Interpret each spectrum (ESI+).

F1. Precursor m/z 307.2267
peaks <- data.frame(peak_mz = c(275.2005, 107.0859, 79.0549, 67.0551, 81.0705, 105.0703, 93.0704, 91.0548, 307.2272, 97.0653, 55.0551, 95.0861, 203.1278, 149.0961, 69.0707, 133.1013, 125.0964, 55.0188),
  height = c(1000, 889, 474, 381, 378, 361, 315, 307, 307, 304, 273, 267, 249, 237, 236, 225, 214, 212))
Tentatively the lipid FA 18:4;O methyl ester (C19H30O3, [M+H]+). Confidence 0.50. CE 27.5.
Assigned peaks: 307.2272 C19H31O3+ precursor; 275.2005 C18H27O2+ (CH4O lost); 149.0961 C10H13O+; 133.1013 C10H13+; 125.0964 C8H13O+; 107.0859 C8H11+; 105.0703 C8H9+; 97.0653 C6H9O+; 95.0861 C7H11+; 93.0704 C7H9+; 91.0548 C7H7+; 81.0705 C6H9+; 79.0549 C6H7+; 69.0707 C5H9+; 67.0551 C5H7+; 55.0551 C4H7+; 55.0188 C3H3O+

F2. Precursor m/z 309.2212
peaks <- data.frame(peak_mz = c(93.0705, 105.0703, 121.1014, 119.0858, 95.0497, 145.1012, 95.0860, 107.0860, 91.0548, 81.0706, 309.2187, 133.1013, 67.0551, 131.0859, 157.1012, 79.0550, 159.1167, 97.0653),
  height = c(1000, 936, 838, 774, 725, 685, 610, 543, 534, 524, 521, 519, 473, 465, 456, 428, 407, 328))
Tentative formulas, best first: C22H29O+ (92% of fragment height). If C22H29O+: peaks explained: 159.1167 C12H15+, 157.1012 C12H13+, 145.1012 C11H13+, 133.1013 C10H13+, 131.0859 C10H11+, 121.1014 C9H13+, 119.0858 C9H11+, 107.0860 C8H11+, 105.0703 C8H9+, 97.0653 C6H9O+, 95.0860 C7H11+, 95.0497 C6H7O+, 93.0705 C7H9+, 91.0548 C7H7+, 81.0706 C6H9+, 79.0550 C6H7+, 67.0551 C5H7+. CE 27.5.

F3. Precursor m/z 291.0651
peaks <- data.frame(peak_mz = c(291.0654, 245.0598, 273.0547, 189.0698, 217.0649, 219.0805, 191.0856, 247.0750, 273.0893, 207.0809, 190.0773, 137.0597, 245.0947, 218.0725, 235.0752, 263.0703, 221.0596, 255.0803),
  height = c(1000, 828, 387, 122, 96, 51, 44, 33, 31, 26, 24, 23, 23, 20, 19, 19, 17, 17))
Ion C18H11O4+, likely [M+H]+ of C18H10O4; structure open. Confidence 0.81. CE 27.5.
Assigned peaks: 291.0654 C18H11O4+ precursor; 245.0598 C17H9O2+ (CH2O2 lost); 219.0805 C16H11O+ (C2O3 lost); 217.0649 C16H9O+ (C2H2O3 lost); 191.0856 C15H11+ (C3O4 lost); 189.0698 C15H9+

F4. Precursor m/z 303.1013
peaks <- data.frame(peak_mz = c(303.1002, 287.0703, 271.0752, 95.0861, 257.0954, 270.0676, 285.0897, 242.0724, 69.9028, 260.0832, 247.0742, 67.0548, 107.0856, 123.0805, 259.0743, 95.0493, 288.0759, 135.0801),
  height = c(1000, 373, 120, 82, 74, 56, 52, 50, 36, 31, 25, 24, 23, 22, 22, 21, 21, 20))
Losses from the precursor: CH4O to 271.0752, CH2O2 to 257.0954. Tentative formulas, best first: C12H19N2O5S+ (73% of fragment height). Top candidate: [M+H]+ of C12H18N2O5S. If C12H19N2O5S+: fragment formulas: 287.0703 C11H15N2O5S+, 271.0752 C11H15N2O4S+, 257.0954 C11H17N2O3S+, 135.0801 C9H11O+, 123.0805 C8H11O+, 107.0856 C8H11+, 95.0861 C7H11+, 95.0493 C6H7O+, 67.0548 C5H7+. CE 27.5.

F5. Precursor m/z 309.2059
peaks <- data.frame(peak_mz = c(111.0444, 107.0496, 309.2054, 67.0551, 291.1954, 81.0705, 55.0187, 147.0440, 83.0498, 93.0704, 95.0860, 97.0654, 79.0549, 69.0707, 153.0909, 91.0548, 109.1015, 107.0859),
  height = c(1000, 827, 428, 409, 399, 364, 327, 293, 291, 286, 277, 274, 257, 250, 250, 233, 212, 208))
Tentatively the lipid FA 18:4;O2 (C18H28O4, [M+H]+). Confidence 0.55. CE 27.5.
Assigned peaks: 309.2054 C18H29O4+ precursor; 291.1954 C18H27O3+ (H2O lost); 153.0909 C9H13O2+; 147.0440 C9H7O2+; 111.0444 C6H7O2+; 109.1015 C8H13+; 107.0859 C8H11+; 107.0496 C7H7O+; 97.0654 C6H9O+; 95.0860 C7H11+; 93.0704 C7H9+; 91.0548 C7H7+; 83.0498 C5H7O+; 81.0705 C6H9+; 79.0549 C6H7+; 69.0707 C5H9+; 67.0551 C5H7+; 55.0187 C3H3O+

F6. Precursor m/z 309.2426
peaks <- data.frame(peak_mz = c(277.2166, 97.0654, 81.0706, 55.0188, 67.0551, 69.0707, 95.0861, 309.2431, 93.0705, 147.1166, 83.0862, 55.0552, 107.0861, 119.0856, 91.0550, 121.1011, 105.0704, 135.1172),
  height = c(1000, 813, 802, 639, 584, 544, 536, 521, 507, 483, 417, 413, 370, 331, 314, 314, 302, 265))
Tentatively the lipid FA 18:3;O methyl ester (C19H32O3, [M+H]+). Confidence 0.51. CE 27.5.
Assigned peaks: 309.2431 C19H33O3+ precursor; 277.2166 C18H29O2+ (CH4O lost); 147.1166 C11H15+; 135.1172 C10H15+; 121.1011 C9H13+; 119.0856 C9H11+; 107.0861 C8H11+; 105.0704 C8H9+; 97.0654 C6H9O+; 95.0861 C7H11+; 93.0705 C7H9+; 91.0550 C7H7+; 83.0862 C6H11+; 81.0706 C6H9+; 69.0707 C5H9+; 67.0551 C5H7+; 55.0552 C4H7+; 55.0188 C3H3O+

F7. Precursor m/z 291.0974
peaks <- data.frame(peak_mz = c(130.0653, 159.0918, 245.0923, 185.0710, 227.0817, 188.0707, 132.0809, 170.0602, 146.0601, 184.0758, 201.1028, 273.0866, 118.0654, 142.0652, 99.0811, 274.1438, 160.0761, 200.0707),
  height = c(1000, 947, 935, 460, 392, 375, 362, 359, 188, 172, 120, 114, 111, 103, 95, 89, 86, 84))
Tentatively Malonyltryptophan, O=C(O)CC(=O)NC(Cc1c[nH]c2ccccc12)C(=O)O (C14H14N2O5, [M+H]+). Likely class: Carboxylic acids and derivatives. Confidence 0.68. CE 27.5.
Assigned peaks: 245.0923 C13H13N2O3+ (CH2O2 lost); 227.0817 C13H11N2O2+ (CH2O2 + H2O lost); 201.1028 C12H13N2O+ (C2H2O4 lost); 200.0707 C12H10NO2+ (C2H5NO3 lost); 188.0707 C11H10NO2+; 185.0710 C11H9N2O+; 184.0758 C12H10NO+; 170.0602 C11H8NO+; 160.0761 C10H10NO+; 159.0918 C10H11N2+; 146.0601 C9H8NO+; 142.0652 C10H8N+; 132.0809 C9H10N+; 130.0653 C9H8N+; 118.0654 C8H8N+; 99.0811 C6H11O+
Possible structures for C14H14N2O5 [M+H]+ (probability): Malonyltryptophan, O=C(O)CC(=O)NC(Cc1c[nH]c2ccccc12)C(=O)O, p=0.68; none of these, p=0.32

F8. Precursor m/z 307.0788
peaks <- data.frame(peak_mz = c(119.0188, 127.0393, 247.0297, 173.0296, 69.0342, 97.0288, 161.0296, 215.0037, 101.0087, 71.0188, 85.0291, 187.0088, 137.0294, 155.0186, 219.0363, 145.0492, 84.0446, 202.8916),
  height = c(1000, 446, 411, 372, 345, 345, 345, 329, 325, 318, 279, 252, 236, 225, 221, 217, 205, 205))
Fragments with one fitting formula: 127.0393 C6H7O3+, 97.0288 C5H5O2+, 85.0291 C4H5O2+, 84.0446 C4H6NO+, 69.0342 C4H5O+. Commonly read as 84.0446 (glutamate or glutamine fragment), though other structures fit. CE 27.5.

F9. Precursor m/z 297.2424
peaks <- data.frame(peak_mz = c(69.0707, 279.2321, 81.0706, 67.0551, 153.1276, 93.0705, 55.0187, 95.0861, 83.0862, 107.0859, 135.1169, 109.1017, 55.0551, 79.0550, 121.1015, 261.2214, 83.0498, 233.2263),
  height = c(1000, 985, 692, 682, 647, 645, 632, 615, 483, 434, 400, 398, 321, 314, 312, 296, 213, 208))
Likely the lipid FA 18:2;O (C18H32O3, [M+H]+). Confidence 0.89. CE 27.5.
Assigned peaks: 279.2321 C18H31O2+ (H2O lost); 261.2214 C18H29O+ (2 H2O lost); 233.2263 C17H29+ (CH2O2 + H2O lost); 153.1276 C10H17O+; 135.1169 C10H15+; 121.1015 C9H13+; 109.1017 C8H13+; 107.0859 C8H11+; 95.0861 C7H11+; 93.0705 C7H9+; 83.0862 C6H11+; 83.0498 C5H7O+; 81.0706 C6H9+; 79.0550 C6H7+; 69.0707 C5H9+; 67.0551 C5H7+; 55.0551 C4H7+; 55.0187 C3H3O+

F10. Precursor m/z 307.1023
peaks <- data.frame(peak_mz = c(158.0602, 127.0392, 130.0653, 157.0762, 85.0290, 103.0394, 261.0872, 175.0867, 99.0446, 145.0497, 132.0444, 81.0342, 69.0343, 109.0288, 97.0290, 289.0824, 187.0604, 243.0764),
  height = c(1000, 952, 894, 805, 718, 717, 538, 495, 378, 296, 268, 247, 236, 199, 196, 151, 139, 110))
Ion formula probably C12H19O9+. The call may need more than this one scan. Some main peaks are unassigned, so the spectrum may be mixed. CE 27.5.

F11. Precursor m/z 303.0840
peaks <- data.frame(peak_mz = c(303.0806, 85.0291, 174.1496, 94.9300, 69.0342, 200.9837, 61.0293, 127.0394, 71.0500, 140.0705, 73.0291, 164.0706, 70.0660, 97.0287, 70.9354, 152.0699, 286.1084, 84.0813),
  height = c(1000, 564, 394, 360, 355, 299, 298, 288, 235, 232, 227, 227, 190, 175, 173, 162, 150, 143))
Fragments with one fitting formula: 140.0705 C7H10NO2+, 127.0394 C6H7O3+, 97.0287 C5H5O2+, 85.0291 C4H5O2+, 84.0813 C5H10N+, 73.0291 C3H5O2+, 69.0342 C4H5O+. Commonly read as 84.0813 (lysine or pipecolate immonium), though other structures fit. CE 27.5.

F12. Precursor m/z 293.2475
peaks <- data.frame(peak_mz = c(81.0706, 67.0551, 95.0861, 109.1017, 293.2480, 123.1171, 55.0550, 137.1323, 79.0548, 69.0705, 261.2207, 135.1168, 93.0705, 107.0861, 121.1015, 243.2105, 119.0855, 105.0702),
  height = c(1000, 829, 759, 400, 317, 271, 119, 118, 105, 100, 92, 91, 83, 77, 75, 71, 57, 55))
Tentatively the lipid FA 18:3 methyl ester (C19H32O2, [M+H]+). Confidence 0.58. CE 27.5.
Assigned peaks: 293.2480 C19H33O2+ precursor; 243.2105 C18H27+ (CH6O2 lost); 137.1323 C10H17+; 135.1168 C10H15+; 123.1171 C9H15+; 121.1015 C9H13+; 119.0855 C9H11+; 109.1017 C8H13+; 107.0861 C8H11+; 105.0702 C8H9+; 95.0861 C7H11+; 93.0705 C7H9+; 81.0706 C6H9+; 79.0548 C6H7+; 69.0705 C5H9+; 67.0551 C5H7+; 55.0550 C4H7+

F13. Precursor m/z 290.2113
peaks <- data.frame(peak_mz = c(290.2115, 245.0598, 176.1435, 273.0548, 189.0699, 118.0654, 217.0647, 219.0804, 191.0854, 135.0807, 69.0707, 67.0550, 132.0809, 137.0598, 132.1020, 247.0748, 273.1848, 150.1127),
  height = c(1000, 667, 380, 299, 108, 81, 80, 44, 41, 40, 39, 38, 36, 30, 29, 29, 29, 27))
Fragments with one fitting formula: 135.0807 C9H11O+, 132.0809 C9H10N+, 118.0654 C8H8N+. CE 27.5.

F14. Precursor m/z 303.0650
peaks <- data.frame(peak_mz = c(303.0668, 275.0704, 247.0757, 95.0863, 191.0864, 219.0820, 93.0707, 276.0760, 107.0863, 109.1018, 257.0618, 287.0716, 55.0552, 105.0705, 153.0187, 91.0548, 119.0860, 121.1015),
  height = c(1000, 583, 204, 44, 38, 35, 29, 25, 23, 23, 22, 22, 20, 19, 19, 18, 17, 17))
Losses from the precursor: CO to 275.0704. Tentative formulas, best first: C19H11O4+ (67% of fragment height); C11H15N2O6S+ (65% of fragment height). If C19H11O4+: main product ions: 275.0704 C18H11O3+, 247.0757 C17H11O2+. CE 27.5.

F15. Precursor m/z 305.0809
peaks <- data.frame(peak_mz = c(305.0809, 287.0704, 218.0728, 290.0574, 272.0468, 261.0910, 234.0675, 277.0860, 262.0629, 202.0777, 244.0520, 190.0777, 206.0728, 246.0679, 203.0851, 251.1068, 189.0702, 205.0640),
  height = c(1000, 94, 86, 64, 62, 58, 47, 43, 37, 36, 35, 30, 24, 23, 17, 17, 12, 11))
Ion C19H13O4+, likely [M+H]+ of C19H12O4; structure open. Confidence 0.84. CE 27.5.
Assigned peaks: 305.0809 C19H13O4+ precursor; 290.0574 C18H10O4+•; 287.0704 C19H11O3+ (H2O lost); 277.0860 C18H13O3+ (CO lost); 262.0629 C17H10O3+•; 261.0910 C18H13O2+ (CO2 lost); 246.0679 C17H10O2+•; 234.0675 C16H10O2+•; 218.0728 C16H10O+•; 206.0728 C15H10O+•; 203.0851 C16H11+; 202.0777 C16H10+•; 190.0777 C15H10+•; 189.0702 C15H9+
Possible structures for C19H12O4 [M+H]+ (probability): 2-(4-Methoxyphenyl)naphthalic anhydride, COc1ccc(-c2ccc3cccc4c3c2C(=O)OC4=O)cc1, p=0.06; 4-methoxy-9-phenylbenzo[f][2]benzofuran-1,3-dione, COc1c2c(c(-c3ccccc3)c3ccccc13)C(=O)OC2=O, p=0.03; COc1ccccc1-c1ccc2cccc3c2c1C(=O)OC3=O (in silico), p=0.03; none of these, p=0.88

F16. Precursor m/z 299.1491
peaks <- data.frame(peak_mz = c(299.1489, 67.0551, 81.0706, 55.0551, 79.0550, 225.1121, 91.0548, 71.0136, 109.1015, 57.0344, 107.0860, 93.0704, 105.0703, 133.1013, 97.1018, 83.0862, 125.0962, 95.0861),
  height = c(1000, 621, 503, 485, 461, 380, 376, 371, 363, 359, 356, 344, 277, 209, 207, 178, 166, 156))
Ion C15H23O6+, likely [M+H]+ of C15H22O6; structure open. Confidence 0.82. CE 27.5.
Assigned peaks: 299.1489 C15H23O6+ precursor; 225.1121 C12H17O4+ (C3H6O2 lost); 133.1013 C10H13+; 125.0962 C8H13O+; 109.1015 C8H13+; 107.0860 C8H11+; 105.0703 C8H9+; 97.1018 C7H13+; 95.0861 C7H11+; 93.0704 C7H9+; 91.0548 C7H7+; 83.0862 C6H11+; 81.0706 C6H9+; 79.0550 C6H7+; 71.0136 C3H3O2+; 67.0551 C5H7+; 57.0344 C3H5O+; 55.0551 C4H7+

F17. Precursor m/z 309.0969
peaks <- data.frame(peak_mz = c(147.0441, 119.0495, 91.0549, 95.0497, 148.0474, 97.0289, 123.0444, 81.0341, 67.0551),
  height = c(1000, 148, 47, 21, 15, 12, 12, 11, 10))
Tentatively O=C(C=Cc1ccc(O)cc1)OC1C(O)OC(CO)C(O)C1O or a related isomer (C15H18O8, [M+H-H2O]+). Confidence 0.51. CE 27.5.
Assigned peaks: 147.0441 C9H7O2+; 119.0495 C8H7O+; 91.0549 C7H7+

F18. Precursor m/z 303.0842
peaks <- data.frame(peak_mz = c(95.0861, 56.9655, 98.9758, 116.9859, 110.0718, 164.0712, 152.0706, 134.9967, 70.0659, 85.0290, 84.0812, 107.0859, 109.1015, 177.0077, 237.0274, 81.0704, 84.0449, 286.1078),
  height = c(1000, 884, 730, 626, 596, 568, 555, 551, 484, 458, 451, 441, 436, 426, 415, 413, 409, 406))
Fragments with one fitting formula: 152.0706 C8H10NO2+, 110.0718 C5H8N3+, 109.1015 C8H13+, 107.0859 C8H11+, 95.0861 C7H11+, 85.0290 C4H5O2+, 84.0812 C5H10N+, 84.0449 C4H6NO+, 81.0704 C6H9+. Commonly read as 110.0718 (histidine immonium), 84.0812 (lysine or pipecolate immonium), 84.0449 (glutamate or glutamine fragment), though other structures fit. CE 27.5.

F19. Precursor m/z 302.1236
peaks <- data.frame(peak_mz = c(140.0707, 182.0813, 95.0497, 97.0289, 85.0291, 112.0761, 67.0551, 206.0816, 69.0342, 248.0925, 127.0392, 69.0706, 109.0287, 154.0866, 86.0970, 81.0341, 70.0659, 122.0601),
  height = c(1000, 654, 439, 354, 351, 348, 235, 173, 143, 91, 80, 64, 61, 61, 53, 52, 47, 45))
Ion C13H20NO7+, likely [M+H]+ of C13H19NO7; structure open. Confidence 0.86. CE 27.5.
Assigned peaks: 248.0925 C13H14NO4+ (3 H2O lost); 206.0816 C11H12NO3+ (C2H8O4 lost); 182.0813 C9H12NO3+; 154.0866 C8H12NO2+; 140.0707 C7H10NO2+; 127.0392 C6H7O3+; 122.0601 C7H8NO+; 112.0761 C6H10NO+; 109.0287 C6H5O2+; 97.0289 C5H5O2+; 95.0497 C6H7O+; 86.0970 C5H12N+; 85.0291 C4H5O2+; 81.0341 C5H5O+; 70.0659 C4H8N+; 69.0706 C5H9+; 69.0342 C4H5O+; 67.0551 C5H7+
Possible structures for C13H19NO7 [M+H]+ (probability): CCC1=C(C)C(=O)N(C2OC(CO)C(O)C(O)C2O)C1=O, p=0.39; none of these, p=0.61

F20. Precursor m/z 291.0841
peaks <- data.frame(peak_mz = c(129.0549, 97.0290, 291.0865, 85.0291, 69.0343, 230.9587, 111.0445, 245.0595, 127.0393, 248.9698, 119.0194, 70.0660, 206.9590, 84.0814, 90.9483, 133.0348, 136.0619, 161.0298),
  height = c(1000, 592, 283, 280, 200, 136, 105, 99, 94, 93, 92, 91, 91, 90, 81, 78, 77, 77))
Ion formula probably C13H16NaO6+. Confidence 0.59. CE 27.5.
Assigned peaks: 291.0865 C13H16NaO6+ precursor; 129.0549 C6H9O3+; 127.0393 C6H7O3+; 111.0445 C6H7O2+; 97.0290 C5H5O2+; 85.0291 C4H5O2+; 69.0343 C4H5O+

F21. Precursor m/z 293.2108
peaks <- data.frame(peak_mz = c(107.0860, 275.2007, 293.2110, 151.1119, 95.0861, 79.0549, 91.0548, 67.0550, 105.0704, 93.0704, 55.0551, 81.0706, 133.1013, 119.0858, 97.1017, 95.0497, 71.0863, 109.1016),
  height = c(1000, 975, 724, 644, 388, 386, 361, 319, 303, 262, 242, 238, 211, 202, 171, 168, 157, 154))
Tentatively the lipid FA 18:4;O (C18H28O3, [M+H]+). Confidence 0.58. CE 27.5.
Assigned peaks: 293.2110 C18H29O3+ precursor; 275.2007 C18H27O2+ (H2O lost); 151.1119 C10H15O+; 133.1013 C10H13+; 119.0858 C9H11+; 109.1016 C8H13+; 107.0860 C8H11+; 105.0704 C8H9+; 97.1017 C7H13+; 95.0861 C7H11+; 95.0497 C6H7O+; 93.0704 C7H9+; 91.0548 C7H7+; 81.0706 C6H9+; 79.0549 C6H7+; 71.0863 C5H11+; 67.0550 C5H7+; 55.0551 C4H7+

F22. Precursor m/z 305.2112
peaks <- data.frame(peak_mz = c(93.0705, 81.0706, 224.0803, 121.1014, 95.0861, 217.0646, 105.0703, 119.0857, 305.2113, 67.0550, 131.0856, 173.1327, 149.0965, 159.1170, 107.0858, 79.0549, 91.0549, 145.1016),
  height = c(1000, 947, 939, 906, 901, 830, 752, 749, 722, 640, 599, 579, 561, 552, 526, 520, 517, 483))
Ion C19H29O3+, likely [M+H]+ of C19H28O3; structure open. Confidence 0.85. CE 27.5.
Assigned peaks: 305.2113 C19H29O3+ precursor; 173.1327 C13H17+; 159.1170 C12H15+; 149.0965 C10H13O+; 145.1016 C11H13+; 131.0856 C10H11+; 121.1014 C9H13+; 119.0857 C9H11+; 107.0858 C8H11+; 105.0703 C8H9+; 95.0861 C7H11+; 93.0705 C7H9+; 91.0549 C7H7+; 81.0706 C6H9+; 79.0549 C6H7+; 67.0550 C5H7+
Possible structures for C19H28O3 [M+H]+ (probability): 11-Ketoandrosterone, CC12CC(=O)C3C(CCC4CC(O)CCC43C)C1CCC2=O, p=0.14; none of these, p=0.86

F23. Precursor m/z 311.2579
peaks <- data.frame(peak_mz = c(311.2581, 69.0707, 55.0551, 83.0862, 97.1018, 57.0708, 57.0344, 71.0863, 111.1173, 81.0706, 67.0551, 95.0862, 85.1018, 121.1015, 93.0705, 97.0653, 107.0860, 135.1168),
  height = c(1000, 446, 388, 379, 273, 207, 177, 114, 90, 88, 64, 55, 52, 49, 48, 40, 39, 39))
Tentatively the lipid MG 16:1 (C19H36O4, [M+H-H2O]+). Confidence 0.52. CE 27.5.
Assigned peaks: 311.2581 C19H35O3+ precursor; 135.1168 C10H15+; 121.1015 C9H13+; 111.1173 C8H15+; 107.0860 C8H11+; 97.1018 C7H13+; 97.0653 C6H9O+; 95.0862 C7H11+; 93.0705 C7H9+; 85.1018 C6H13+; 83.0862 C6H11+; 81.0706 C6H9+; 71.0863 C5H11+; 69.0707 C5H9+; 67.0551 C5H7+; 57.0708 C4H9+; 57.0344 C3H5O+; 55.0551 C4H7+

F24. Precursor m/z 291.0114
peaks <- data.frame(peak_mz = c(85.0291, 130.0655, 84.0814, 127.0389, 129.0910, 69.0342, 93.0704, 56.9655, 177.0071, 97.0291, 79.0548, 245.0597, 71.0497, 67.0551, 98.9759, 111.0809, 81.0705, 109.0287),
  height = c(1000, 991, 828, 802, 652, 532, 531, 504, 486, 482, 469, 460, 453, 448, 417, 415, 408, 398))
Fragments with one fitting formula: 109.0287 C6H5O2+, 97.0291 C5H5O2+, 85.0291 C4H5O2+, 84.0814 C5H10N+, 81.0705 C6H9+, 79.0548 C6H7+, 71.0497 C4H7O+, 69.0342 C4H5O+. Commonly read as 84.0814 (lysine or pipecolate immonium), though other structures fit. CE 27.5.

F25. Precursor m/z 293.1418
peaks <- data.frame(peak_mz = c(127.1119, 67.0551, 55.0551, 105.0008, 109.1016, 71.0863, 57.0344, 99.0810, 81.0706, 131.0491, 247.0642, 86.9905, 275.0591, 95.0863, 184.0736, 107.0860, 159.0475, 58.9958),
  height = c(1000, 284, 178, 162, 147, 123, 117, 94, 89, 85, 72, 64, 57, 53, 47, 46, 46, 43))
Fragments with one fitting formula: 127.1119 C8H15O+, 109.1016 C8H13+, 99.0810 C6H11O+, 95.0863 C7H11+, 81.0706 C6H9+, 71.0863 C5H11+. Tentative formulas, best first: C13H25O5S+ (66% of fragment height); C16H22ClN2O+ (53% of fragment height). CE 27.5.

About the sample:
Species named by the depositors: Musa balbisiana
Mass spectrometer: Q Exactive
Project: Reference metabolome of Musa balbisiana, several tissues, redundant spectra removed
